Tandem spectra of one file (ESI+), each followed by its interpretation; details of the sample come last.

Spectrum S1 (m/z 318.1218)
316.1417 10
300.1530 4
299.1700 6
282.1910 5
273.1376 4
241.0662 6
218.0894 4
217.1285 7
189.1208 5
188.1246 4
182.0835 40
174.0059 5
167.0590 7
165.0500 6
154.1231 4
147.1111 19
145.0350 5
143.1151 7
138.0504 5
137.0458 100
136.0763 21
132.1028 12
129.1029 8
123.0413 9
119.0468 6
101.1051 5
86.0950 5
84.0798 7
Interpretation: Small ions: 136.0763 C8H10NO+, 132.1028 C6H14NO2+, 129.1029 C6H13N2O+, 84.0798 C5H10N+. Formula: undetermined. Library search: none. RT 0.5 min.

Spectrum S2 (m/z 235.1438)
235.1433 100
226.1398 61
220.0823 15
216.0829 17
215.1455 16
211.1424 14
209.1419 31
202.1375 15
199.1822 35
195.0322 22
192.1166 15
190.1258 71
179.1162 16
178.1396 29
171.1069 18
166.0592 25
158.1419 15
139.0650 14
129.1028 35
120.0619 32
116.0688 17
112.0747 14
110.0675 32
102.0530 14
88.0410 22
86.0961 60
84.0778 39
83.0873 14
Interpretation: Small ions: 129.1028 C6H13N2O+, 86.0961 C5H12N+. Formula: undetermined. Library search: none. RT 2.0 min.

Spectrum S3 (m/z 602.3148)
602.3169 100 C25H44N7O10+ precursor
600.2971 8
599.3049 5
527.2828 4 C23H39N6O8+
428.2199 6 C23H30N3O5+
414.1947 5 C12H28N7O9+
386.2057 7
358.1968 4 C16H28N3O6+
343.1646 5 C16H25NO7+•
325.1498 10
315.1639 7
315.1289 19
297.1233 5 C17H17N2O3+
269.1247 6
258.1120 5 C15H16NO3+
254.0954 5 C19H12N+
244.0929 12
217.1151 4
216.1023 4 C13H14NO2+
214.1174 5
204.0910 5
201.0908 5 C13H13O2+
187.0741 4 C10H9N3O+•
185.1278 5 C9H17N2O2+
169.0970 6 C8H13N2O2+
157.1334 4 C8H17N2O+
155.0790 4
86.0944 5
Interpretation: Likely formula C25H43N7O10 ([M+H]+, ion C25H44N7O10+). A better scan would help confirm this. RT 2.2 min.

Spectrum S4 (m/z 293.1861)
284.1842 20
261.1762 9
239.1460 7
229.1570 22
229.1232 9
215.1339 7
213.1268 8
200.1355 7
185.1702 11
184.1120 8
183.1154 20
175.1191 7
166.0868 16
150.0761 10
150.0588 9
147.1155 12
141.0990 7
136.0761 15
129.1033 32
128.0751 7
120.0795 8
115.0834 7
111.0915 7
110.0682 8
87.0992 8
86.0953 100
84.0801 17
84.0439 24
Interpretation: Small ions: 136.0761 C8H10NO+, 129.1033 C6H13N2O+, 111.0915 C6H11N2+, 84.0801 C5H10N+, 84.0439 C4H6NO+. Formula: undetermined. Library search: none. RT 2.2 min.

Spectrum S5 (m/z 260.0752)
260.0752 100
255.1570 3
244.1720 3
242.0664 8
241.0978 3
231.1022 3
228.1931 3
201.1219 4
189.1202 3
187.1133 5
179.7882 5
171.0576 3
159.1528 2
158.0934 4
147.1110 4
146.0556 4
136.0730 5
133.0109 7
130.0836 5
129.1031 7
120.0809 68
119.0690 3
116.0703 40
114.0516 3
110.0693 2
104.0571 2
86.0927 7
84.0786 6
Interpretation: Small ions: 120.0809 C8H10N+, 116.0703 C5H10NO2+. Formula candidates: C8H15NNaO7+ 0.16; C14H14NO2S+ 0.09. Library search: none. RT 2.2 min.

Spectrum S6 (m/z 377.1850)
377.1813 97 C18H25N4O5+ precursor
375.2895 32
375.2094 60
367.6984 30
360.1599 40
357.2772 25
323.1917 33
301.1180 27 C16H17N2O4+
263.1399 61 C14H19N2O3+
246.0902 36
235.1460 24
231.0978 26 C9H15N2O5+
218.0992 24
213.1406 23
212.1028 26 C9H14N3O3+
203.1071 40 C13H15O2+
200.1431 23 C14H18N+
195.0760 37 C9H11N2O3+
187.1132 25
170.0945 30
169.1373 23
136.0745 100 C6H8N4+•
129.1047 35
120.0808 92 C8H10N+
116.0706 44 C5H10NO2+
115.0517 22
104.0540 28
86.0959 87 C5H12N+
Interpretation: Best ion formula, uncertain: C18H25N4O5+. A better scan would help confirm this. RT 2.3 min.

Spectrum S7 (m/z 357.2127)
355.1999 20
350.2003 18
340.1964 32
339.2045 67 C16H27N4O4+
261.1439 20 C11H21N2O5+
243.1356 100 C11H19N2O4+
231.1687 33
229.1576 41 C14H19N3+•
229.1194 83 C10H17N2O4+
228.1379 21 C15H18NO+
217.1266 21
215.1416 37
208.1056 30
201.1235 34 C9H17N2O3+
191.1200 23
181.0983 21 C9H13N2O2+
177.1151 22 C11H15NO+•
171.1144 27
147.1132 26 C6H15N2O2+
143.1210 31
136.0749 34 C8H10NO+
132.1042 36
130.0934 17
120.0795 61
116.0702 56 C5H10NO2+
86.0951 100
84.0804 22 C5H10N+
84.0435 30 C4H6NO+
Interpretation: Best ion formula, uncertain: C16H29N4O5+. The call may need more than this one scan. RT 2.4 min.

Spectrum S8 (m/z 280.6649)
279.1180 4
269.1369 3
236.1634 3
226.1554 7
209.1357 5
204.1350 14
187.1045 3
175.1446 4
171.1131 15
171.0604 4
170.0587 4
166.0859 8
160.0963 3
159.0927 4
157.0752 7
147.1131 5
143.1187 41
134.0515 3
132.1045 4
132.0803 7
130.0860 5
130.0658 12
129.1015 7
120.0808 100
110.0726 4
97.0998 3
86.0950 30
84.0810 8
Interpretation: Formula: undetermined. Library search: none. RT 2.7 min.

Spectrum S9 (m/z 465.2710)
465.2675 50 C23H37N4O6+ precursor
463.2521 27
462.9020 17
462.7246 15
350.1504 15
348.1985 14
334.1723 21
322.1575 14 C21H22O3+•
279.1739 16 C20H23O+
235.1093 43 C12H15N2O3+
231.1681 35
227.1066 14 C15H15O2+
221.1214 13 C16H15N+•
215.1398 30 C10H19N2O3+
213.1210 24
207.1115 40 C11H15N2O2+
185.1657 16 C10H21N2O+
173.1279 16 C8H17N2O2+
171.1133 14 C8H15N2O2+
159.0940 12
137.0771 13
136.0757 100 C8H10NO+
130.0500 20 C5H8NO3+
129.1022 16 C6H13N2O+
121.0835 16
120.0805 56 C8H10N+
116.0716 32 C5H10NO2+
86.0950 30
Interpretation: Likely formula C23H36N4O6 ([M+H]+, ion C23H37N4O6+). A better scan would help confirm this. RT 2.9 min.

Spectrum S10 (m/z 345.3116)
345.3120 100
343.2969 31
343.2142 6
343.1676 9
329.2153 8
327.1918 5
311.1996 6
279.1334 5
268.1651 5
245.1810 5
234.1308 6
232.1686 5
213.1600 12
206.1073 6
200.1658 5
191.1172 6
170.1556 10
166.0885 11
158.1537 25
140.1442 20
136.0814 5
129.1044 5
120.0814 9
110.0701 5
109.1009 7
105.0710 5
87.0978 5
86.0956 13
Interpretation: Small ions: 140.1442 C9H18N+, 120.0814 C8H10N+, 109.1009 C8H13+, 105.0710 C8H9+, 86.0956 C5H12N+. Formula candidates: C19H41N2O3+ 0.25. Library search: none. RT 3.4 min.

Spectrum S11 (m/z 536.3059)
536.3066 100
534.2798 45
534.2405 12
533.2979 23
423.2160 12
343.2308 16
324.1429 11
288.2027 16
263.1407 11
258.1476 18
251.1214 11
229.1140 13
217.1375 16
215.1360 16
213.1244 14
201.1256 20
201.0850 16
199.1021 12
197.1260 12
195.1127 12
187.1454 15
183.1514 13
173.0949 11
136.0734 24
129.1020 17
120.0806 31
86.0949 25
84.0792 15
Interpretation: Small ions: 120.0806 C8H10N+. Formula: undetermined. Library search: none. RT 3.5 min.

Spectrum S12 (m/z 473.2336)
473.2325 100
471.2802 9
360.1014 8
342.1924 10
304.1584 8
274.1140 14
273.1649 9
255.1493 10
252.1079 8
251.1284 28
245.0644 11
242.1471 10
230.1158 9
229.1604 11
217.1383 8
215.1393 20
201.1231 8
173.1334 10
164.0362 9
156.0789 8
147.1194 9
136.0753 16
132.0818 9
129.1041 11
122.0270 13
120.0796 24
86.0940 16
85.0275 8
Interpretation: Small ions: 173.1334 C13H17+, 132.0818 C9H10N+. Formula: undetermined. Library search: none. RT 3.6 min.

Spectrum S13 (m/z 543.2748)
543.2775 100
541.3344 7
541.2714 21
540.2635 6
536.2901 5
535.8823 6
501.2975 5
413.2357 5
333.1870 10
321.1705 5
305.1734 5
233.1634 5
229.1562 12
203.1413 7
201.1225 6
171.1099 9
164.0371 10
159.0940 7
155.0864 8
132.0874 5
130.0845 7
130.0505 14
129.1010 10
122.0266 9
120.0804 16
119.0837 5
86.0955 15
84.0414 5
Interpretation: Small ions: 155.0864 C12H11+, 130.0505 C5H8NO3+, 120.0804 C8H10N+, 86.0955 C5H12N+. Formula: undetermined. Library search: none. RT 3.7 min.

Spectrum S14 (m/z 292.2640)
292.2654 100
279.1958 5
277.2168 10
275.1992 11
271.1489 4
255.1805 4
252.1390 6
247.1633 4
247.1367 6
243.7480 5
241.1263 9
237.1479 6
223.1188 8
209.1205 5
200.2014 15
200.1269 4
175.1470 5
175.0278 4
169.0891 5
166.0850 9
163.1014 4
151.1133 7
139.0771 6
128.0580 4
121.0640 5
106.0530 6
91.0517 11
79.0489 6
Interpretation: Best ion formula, uncertain: C19H34NO+. RT 4.2 min.

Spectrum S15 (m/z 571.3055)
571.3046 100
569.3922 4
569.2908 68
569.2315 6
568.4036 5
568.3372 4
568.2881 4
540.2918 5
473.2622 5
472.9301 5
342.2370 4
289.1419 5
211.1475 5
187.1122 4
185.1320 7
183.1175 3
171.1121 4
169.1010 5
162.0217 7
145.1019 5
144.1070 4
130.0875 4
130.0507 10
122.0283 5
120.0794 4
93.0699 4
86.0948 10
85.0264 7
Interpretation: Small ions: 169.1010 C13H13+, 145.1019 C11H13+, 130.0507 C5H8NO3+, 93.0699 C7H9+. Formula: undetermined. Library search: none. RT 4.2 min.

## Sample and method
Source: Mus musculus
MS platform: maXis
Time: 6 months
Antibiotics: none
Method: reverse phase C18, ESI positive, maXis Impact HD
Health: obese no IgA
Extract: ethanol-water (9:1)
Strain: C57Bl/6
Genotype: Iga knockout
Material: feces
Treatment: high-fat diet
Dataset: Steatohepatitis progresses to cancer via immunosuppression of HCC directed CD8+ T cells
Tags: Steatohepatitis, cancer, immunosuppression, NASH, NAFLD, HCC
